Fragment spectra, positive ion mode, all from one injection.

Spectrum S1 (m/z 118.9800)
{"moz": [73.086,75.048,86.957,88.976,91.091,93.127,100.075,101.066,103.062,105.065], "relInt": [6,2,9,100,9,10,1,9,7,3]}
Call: Reads as inorganic or metal-containing ion. A better scan would help confirm this. RT = 7.9 min

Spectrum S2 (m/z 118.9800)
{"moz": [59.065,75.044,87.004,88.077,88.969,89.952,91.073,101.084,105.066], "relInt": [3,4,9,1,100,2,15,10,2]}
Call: Reads as inorganic or metal-containing ion. A better scan would help confirm this. RT = 7.8 min

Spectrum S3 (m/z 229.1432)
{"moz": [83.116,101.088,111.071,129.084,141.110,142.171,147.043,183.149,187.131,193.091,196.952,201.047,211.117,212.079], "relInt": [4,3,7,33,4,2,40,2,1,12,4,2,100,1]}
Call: Tentative composition C12H21O4+. A better scan would help confirm this. Some main peaks are unassigned, so the spectrum may be mixed. RT = 7.9 min

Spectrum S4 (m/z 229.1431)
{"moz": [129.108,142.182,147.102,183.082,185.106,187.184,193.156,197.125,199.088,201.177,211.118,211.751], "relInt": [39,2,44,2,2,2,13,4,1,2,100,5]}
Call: Tentative composition C12H21O4+. A better scan would help confirm this. Some main peaks are unassigned, so the spectrum may be mixed. RT = 7.8 min

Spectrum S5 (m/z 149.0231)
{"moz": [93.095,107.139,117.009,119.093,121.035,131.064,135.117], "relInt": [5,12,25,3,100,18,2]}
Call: Tentative composition C8H5O3+. A better scan would help confirm this. Some main peaks are unassigned, so the spectrum may be mixed. RT = 7.9 min

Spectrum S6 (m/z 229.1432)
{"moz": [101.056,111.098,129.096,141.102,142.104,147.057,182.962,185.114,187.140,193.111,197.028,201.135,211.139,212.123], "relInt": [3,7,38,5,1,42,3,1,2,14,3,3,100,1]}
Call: Tentative composition C12H21O4+. A better scan would help confirm this. Some main peaks are unassigned, so the spectrum may be mixed. RT = 7.8 min

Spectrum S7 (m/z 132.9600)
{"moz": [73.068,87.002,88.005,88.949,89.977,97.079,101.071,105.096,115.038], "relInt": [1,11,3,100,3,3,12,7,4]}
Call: Reads as inorganic or metal-containing ion. A better scan would help confirm this. RT = 7.8 min

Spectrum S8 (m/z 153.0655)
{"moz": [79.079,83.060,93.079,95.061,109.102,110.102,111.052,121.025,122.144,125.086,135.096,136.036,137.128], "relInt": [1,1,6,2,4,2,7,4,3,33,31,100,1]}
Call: Tentative composition C7H9N2O2+. RT = 7.8 min

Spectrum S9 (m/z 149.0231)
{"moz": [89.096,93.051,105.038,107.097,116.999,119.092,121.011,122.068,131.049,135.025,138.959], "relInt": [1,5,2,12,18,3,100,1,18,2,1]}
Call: Tentative composition C8H5O3+. A better scan would help confirm this. Some main peaks are unassigned, so the spectrum may be mixed. RT = 7.7 min

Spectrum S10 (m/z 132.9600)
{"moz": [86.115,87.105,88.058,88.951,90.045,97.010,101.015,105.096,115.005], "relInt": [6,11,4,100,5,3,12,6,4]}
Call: Reads as inorganic or metal-containing ion. A better scan would help confirm this. RT = 7.8 min

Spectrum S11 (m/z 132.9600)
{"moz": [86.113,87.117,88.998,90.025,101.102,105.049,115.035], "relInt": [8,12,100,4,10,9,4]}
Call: Reads as inorganic or metal-containing ion. A better scan would help confirm this. RT = 7.8 min

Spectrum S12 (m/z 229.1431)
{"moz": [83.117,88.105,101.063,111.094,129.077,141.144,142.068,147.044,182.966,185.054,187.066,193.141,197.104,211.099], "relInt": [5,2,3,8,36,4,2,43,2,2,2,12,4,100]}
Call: Ion formula C12H21O4+; adduct and structure open. A better scan would help confirm this. Some main peaks are unassigned, so the spectrum may be mixed. RT = 7.9 min

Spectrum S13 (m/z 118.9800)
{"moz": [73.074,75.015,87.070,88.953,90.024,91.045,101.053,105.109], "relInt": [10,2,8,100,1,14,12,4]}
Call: Reads as inorganic or metal-containing ion. A better scan would help confirm this. RT = 7.8 min

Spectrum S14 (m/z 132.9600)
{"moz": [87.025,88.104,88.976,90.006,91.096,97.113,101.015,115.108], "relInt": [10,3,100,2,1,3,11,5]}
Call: Reads as inorganic or metal-containing ion. A better scan would help confirm this. RT = 7.8 min

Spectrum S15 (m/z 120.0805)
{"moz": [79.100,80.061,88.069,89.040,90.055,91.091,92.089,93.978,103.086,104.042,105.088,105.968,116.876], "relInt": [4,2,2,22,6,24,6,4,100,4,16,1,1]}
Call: Tentative composition C8H10N+. A better scan would help confirm this. Some main peaks are unassigned, so the spectrum may be mixed. RT = 7.9 min

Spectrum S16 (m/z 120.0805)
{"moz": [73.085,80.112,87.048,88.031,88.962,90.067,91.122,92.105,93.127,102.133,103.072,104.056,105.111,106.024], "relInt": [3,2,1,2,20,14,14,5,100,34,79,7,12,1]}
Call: Tentative composition C8H10N+. A better scan would help confirm this. Some main peaks are unassigned, so the spectrum may be mixed. RT = 7.9 min

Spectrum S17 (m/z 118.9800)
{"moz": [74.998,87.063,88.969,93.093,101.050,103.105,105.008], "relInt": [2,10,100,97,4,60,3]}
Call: Reads as inorganic or metal-containing ion. A better scan would help confirm this. RT = 7.9 min

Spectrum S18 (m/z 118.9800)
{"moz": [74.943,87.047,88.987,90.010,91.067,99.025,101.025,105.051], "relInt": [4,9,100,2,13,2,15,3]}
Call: Reads as inorganic or metal-containing ion. A better scan would help confirm this. RT = 7.7 min

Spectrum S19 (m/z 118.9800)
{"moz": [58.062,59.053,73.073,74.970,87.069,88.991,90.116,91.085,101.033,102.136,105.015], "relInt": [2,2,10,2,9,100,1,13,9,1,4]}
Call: Reads as inorganic or metal-containing ion. A better scan would help confirm this. RT = 7.8 min

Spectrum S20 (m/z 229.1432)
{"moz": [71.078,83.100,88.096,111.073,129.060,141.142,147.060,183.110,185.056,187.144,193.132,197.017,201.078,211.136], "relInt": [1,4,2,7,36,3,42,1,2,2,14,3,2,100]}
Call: Tentative composition C12H21O4+. A better scan would help confirm this. RT = 7.7 min

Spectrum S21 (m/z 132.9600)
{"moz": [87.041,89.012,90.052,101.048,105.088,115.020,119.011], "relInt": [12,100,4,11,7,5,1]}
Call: Reads as inorganic or metal-containing ion. A better scan would help confirm this. RT = 7.9 min

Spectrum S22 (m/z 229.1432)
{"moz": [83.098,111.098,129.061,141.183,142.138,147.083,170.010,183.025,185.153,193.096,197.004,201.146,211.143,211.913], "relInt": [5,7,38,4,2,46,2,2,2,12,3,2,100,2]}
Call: Tentative composition C12H21O4+. A better scan would help confirm this. Some main peaks are unassigned, so the spectrum may be mixed. RT = 7.8 min

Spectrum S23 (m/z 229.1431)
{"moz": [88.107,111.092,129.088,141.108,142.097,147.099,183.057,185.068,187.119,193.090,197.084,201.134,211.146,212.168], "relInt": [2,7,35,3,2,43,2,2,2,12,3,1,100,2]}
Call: Tentative composition C12H21O4+. A better scan would help confirm this. Some main peaks are unassigned, so the spectrum may be mixed. RT = 7.9 min

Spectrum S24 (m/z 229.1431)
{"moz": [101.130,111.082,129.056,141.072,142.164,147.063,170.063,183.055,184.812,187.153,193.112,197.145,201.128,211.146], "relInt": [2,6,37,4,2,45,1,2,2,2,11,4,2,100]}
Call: Ion formula C12H21O4+; adduct and structure open. A better scan would help confirm this. Some main peaks are unassigned, so the spectrum may be mixed. RT = 7.8 min

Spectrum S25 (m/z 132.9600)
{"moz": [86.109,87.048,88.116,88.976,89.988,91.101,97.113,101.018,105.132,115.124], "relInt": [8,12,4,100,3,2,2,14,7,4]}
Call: Reads as inorganic or metal-containing ion. A better scan would help confirm this. RT = 8.0 min

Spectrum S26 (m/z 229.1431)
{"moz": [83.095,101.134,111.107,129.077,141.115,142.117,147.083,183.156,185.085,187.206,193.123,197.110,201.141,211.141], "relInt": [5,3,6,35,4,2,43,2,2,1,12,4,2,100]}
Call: Losses from the precursor: 2 H2O to 193.123. Tentative composition C12H21O4+. A better scan would help confirm this. Some main peaks are unassigned, so the spectrum may be mixed. RT = 7.8 min

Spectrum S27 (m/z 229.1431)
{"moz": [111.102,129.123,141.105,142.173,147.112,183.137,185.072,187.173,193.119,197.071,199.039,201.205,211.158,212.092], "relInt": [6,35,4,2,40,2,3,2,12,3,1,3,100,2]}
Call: Ion formula C12H21O4+; adduct and structure open. A better scan would help confirm this. Some main peaks are unassigned, so the spectrum may be mixed. RT = 7.9 min

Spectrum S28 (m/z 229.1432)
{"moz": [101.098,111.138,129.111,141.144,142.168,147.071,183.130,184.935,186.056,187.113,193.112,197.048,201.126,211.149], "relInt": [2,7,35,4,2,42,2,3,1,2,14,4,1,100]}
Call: Tentative composition C12H21O4+. A better scan would help confirm this. Some main peaks are unassigned, so the spectrum may be mixed. RT = 7.9 min

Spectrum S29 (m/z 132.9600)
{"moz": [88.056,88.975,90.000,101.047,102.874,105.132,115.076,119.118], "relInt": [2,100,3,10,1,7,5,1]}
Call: Reads as inorganic or metal-containing ion. A better scan would help confirm this. RT = 7.8 min

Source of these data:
MS platform: LTQ Orbitrap Velos (Thermo Scientific)
Study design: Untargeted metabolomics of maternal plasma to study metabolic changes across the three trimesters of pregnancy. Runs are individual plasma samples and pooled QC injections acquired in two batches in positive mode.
Run type: pooled QC
Dataset: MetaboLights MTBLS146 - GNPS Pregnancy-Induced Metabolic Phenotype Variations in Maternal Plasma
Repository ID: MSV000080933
